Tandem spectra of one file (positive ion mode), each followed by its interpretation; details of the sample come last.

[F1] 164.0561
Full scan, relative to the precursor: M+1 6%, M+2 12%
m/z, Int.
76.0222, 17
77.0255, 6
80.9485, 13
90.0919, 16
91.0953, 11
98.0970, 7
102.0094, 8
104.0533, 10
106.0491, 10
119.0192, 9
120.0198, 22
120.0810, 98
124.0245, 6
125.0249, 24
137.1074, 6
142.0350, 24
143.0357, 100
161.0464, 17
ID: Unassigned. Observed at 7.9 min. Energy setting: 30.

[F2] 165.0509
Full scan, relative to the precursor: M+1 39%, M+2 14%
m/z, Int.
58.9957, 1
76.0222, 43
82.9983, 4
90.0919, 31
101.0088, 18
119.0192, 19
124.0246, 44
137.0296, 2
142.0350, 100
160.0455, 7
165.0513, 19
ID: Likely magnesium adduct ion: MgC6H9N2O2+. Observed at 7.9 min. Energy setting: 30.

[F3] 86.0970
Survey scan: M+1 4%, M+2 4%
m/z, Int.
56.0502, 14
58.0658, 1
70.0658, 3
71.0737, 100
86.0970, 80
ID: Ion formula probably C5H12N+. Observed at 8.0 min. Energy setting: 30.
Possible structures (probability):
  n,n,n-trimethylethenaminium, C=C[N+](C)(C)C as [M]+ (0.17)
  diethyl(methanidylidene)azanium, [CH-]=[N+](CC)CC as [M+H]+ (0.07)
  N-ethenyl-N-methylethanamine, C=CN(C)CC as [M+H]+ (0.03)
  none of these (0.73)

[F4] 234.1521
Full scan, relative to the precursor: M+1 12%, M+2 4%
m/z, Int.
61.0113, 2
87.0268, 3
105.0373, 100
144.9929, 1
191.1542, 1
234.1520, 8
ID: Ion formula probably C11H24NO2S+. Observed at 8.0 min. Energy setting: 30.

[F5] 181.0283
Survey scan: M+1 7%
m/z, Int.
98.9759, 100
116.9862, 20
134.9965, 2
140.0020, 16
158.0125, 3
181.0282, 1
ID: Likely calcium adduct ion: CaC6H9N2O2+. Observed at 8.0 min. Energy setting: 30.

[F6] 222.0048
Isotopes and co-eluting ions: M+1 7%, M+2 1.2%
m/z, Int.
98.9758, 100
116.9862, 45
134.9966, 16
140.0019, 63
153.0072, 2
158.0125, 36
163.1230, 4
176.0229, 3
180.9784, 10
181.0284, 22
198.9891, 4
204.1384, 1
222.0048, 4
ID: Likely calcium adduct ion: CaC6H9NO4Na+. Observed at 8.0 min. Energy setting: 30.

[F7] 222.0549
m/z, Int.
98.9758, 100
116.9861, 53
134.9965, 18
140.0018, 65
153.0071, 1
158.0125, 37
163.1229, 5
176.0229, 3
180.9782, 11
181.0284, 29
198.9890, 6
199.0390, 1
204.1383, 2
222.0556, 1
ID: Likely calcium adduct ion: CaC8H12N3O2+. The spectrum may be mixed. Observed at 8.0 min. Energy setting: 30.

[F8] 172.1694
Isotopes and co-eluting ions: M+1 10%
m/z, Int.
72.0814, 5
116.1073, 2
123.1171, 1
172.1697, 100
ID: Losses from the precursor: C4H8 to 116.1073. Fragments: 116.1073 C6H14NO+, 72.0814 C4H10N+. [M+H]+ of C10H21NO; best candidate, uncertain: 1,2,2,6,6-Pentamethylpiperidin-4-ol, CN1C(C)(C)CC(O)CC1(C)C. Observed at 8.0 min. Energy setting: 30.
Possible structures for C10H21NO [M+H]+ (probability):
  1,2,2,6,6-Pentamethylpiperidin-4-ol, CN1C(C)(C)CC(O)CC1(C)C (0.53)
  none of these (0.47)

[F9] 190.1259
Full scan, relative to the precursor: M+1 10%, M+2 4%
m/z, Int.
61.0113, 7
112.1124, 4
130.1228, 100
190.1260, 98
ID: C9H20NOS+; most likely C9H19NOS as [M+H]+. No structure assigned. Observed at 8.0 min. Energy setting: 30.
Possible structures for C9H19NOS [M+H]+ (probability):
  N-(2-sulfanylethyl)heptanamide, CCCCCCC(=O)NCCS (0.05)
  CC(=O)CCCCCNCCS (in silico) (0.05)
  none of these (0.90)

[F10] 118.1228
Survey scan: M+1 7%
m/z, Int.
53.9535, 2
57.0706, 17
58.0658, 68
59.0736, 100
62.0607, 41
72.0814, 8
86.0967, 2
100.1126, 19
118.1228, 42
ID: Losses from the precursor: H2O to 100.1126, C4H8 to 62.0607. Tentatively N,N-Diethylethanolamine, CCN(CC)CCO or a related isomer (C6H15NO, [M+H]+). Class: Organonitrogen compounds. Observed at 8.0 min. Energy setting: 30.
Possible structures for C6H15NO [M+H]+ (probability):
  N,N-Diethylethanolamine, CCN(CC)CCO (0.50)
  none of these (0.50)

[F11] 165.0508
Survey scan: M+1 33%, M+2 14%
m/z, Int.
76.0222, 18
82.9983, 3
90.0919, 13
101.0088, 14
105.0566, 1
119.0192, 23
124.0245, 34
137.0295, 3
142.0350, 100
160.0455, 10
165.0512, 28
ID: Likely magnesium adduct ion: MgC6H9N2O2+. Observed at 8.0 min. Energy setting: 30.

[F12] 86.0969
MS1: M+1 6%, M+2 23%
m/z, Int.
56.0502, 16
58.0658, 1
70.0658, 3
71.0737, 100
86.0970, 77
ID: Ion formula probably C5H12N+. Observed at 8.0 min. Energy setting: 30.
Possible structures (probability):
  n,n,n-trimethylethenaminium, C=C[N+](C)(C)C as [M]+ (0.17)
  diethyl(methanidylidene)azanium, [CH-]=[N+](CC)CC as [M+H]+ (0.07)
  N-ethenyl-N-methylethanamine, C=CN(C)CC as [M+H]+ (0.03)
  none of these (0.73)

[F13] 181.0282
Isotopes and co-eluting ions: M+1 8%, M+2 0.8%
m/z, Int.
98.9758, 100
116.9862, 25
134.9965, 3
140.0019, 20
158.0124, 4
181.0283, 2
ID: Likely calcium adduct ion: CaC6H9N2O2+. Observed at 8.0 min. Energy setting: 30.

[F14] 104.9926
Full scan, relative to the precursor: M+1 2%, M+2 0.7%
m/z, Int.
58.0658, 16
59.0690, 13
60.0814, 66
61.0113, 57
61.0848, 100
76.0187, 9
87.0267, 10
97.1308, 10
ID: No confident match or formula. Observed at 8.0 min. Energy setting: 30.

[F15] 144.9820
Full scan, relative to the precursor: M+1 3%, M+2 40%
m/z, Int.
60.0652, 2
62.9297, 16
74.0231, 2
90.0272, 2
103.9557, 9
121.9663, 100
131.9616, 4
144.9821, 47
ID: Likely inorganic or metal-containing ion. Observed at 8.0 min. Energy setting: 30.

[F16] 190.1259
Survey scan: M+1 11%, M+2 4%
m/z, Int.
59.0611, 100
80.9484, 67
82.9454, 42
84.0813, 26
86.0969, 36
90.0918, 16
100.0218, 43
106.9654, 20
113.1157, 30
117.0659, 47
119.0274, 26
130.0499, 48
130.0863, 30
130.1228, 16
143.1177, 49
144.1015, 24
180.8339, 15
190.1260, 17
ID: Ion formula probably C9H20NOS+. This scan alone may not settle the call. Observed at 8.0 min. Energy setting: 30.

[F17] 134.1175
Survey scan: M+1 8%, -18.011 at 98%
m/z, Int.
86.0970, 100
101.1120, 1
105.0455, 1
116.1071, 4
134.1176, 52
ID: Main product ions: 116.1071 C6H14NO+, 86.0970 C5H12N+. C6H16NO2+; most likely C6H15NO2 as [M+H]+. No structure assigned. Observed at 8.1 min. Energy setting: 30.

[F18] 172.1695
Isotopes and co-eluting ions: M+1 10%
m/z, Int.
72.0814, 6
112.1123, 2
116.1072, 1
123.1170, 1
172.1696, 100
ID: Losses from the precursor: C4H8 to 116.1072. C10H22NO+; most likely C10H21NO as [M+H]+. No structure assigned. Observed at 8.1 min. Energy setting: 30.
Possible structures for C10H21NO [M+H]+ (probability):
  1,2,2,6,6-Pentamethylpiperidin-4-ol, CN1C(C)(C)CC(O)CC1(C)C (0.40)
  none of these (0.60)

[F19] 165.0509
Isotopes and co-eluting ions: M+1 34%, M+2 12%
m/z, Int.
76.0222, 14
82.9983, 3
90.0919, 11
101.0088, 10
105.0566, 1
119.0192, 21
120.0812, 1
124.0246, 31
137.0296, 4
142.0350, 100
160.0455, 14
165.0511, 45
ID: Likely magnesium adduct ion: MgC6H9N2O2+. Observed at 8.1 min. Energy setting: 30.

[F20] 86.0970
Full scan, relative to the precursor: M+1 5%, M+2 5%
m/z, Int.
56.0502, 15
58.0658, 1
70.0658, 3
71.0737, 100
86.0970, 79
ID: Ion formula probably C5H12N+. Observed at 8.1 min. Energy setting: 30.
Possible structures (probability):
  n,n,n-trimethylethenaminium, C=C[N+](C)(C)C as [M]+ (0.17)
  diethyl(methanidylidene)azanium, [CH-]=[N+](CC)CC as [M+H]+ (0.07)
  N-ethenyl-N-methylethanamine, C=CN(C)CC as [M+H]+ (0.03)
  none of these (0.73)

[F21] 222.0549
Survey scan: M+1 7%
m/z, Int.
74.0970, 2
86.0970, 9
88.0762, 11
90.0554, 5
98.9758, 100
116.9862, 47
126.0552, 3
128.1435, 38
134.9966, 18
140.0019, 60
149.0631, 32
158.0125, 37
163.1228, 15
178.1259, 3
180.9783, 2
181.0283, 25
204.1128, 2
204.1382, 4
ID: Likely calcium adduct ion: CaC8H12N3O2+. Observed at 8.1 min. Energy setting: 30.

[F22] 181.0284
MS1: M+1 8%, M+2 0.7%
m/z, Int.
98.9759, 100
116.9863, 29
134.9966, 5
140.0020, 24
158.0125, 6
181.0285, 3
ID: Likely calcium adduct ion: CaC6H9N2O2+. Observed at 8.1 min. Energy setting: 30.

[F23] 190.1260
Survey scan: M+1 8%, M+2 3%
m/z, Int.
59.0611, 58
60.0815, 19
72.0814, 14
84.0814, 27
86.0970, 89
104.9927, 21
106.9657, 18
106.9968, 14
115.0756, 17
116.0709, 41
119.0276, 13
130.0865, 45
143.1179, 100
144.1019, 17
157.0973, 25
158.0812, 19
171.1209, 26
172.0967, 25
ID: Ion formula probably C9H20NOS+. This scan alone may not settle the call. Observed at 8.1 min. Energy setting: 30.

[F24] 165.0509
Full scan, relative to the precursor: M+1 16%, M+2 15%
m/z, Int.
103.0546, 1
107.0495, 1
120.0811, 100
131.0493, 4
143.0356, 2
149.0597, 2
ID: Likely magnesium adduct ion: MgC6H9N2O2+. This scan alone may not settle the call. Observed at 8.1 min. Energy setting: 30.

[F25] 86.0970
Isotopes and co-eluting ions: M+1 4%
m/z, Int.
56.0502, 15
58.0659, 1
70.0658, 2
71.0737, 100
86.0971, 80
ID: Ion formula probably C5H12N+. Observed at 8.1 min. Energy setting: 30.
Possible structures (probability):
  n,n,n-trimethylethenaminium, C=C[N+](C)(C)C as [M]+ (0.17)
  diethyl(methanidylidene)azanium, [CH-]=[N+](CC)CC as [M+H]+ (0.07)
  N-ethenyl-N-methylethanamine, C=CN(C)CC as [M+H]+ (0.03)
  none of these (0.73)

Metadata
Source: Mus musculus
Acquired on: Thermo Q Exactive HF-X Orbitrap
Sample metadata: genotype: wild type; extract: acetonitrile/methanol/water 4/4/2; treatment: fed (control); method: HILIC positive mode; material: Liver; chromatography: HILIC; Merck ZIC-HILIC (2.1x100 mm, 3.5 μm)
Data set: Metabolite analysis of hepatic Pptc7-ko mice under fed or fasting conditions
